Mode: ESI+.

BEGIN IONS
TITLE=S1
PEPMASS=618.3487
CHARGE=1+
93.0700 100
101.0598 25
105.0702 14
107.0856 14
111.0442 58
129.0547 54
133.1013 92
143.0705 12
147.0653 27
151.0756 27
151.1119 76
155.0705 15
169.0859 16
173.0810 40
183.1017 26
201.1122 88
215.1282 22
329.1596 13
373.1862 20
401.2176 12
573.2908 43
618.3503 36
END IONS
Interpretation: Losses from the precursor: C2H7N to 573.2908. [M+NH4]+ of C30H48O12, probably (AA-BD)3 cyclic, O=C1CCCCC(=O)OCCCCOC(=O)CCCCC(=O)OCCCCOC(=O)CCCCC(=O)OCCCCO1. A better scan would help confirm this. Confidence 0.71. Retention 603 s.
Structure candidates for C30H48O12 [M+NH4]+, most likely first: 0.71 (AA-BD)3 cyclic, O=C1CCCCC(=O)OCCCCOC(=O)CCCCC(=O)OCCCCOC(=O)CCCCC(=O)OCCCCO1 | 0.29 other

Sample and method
Source given for the study: environmental samples
Instrument: Q Exactive
Study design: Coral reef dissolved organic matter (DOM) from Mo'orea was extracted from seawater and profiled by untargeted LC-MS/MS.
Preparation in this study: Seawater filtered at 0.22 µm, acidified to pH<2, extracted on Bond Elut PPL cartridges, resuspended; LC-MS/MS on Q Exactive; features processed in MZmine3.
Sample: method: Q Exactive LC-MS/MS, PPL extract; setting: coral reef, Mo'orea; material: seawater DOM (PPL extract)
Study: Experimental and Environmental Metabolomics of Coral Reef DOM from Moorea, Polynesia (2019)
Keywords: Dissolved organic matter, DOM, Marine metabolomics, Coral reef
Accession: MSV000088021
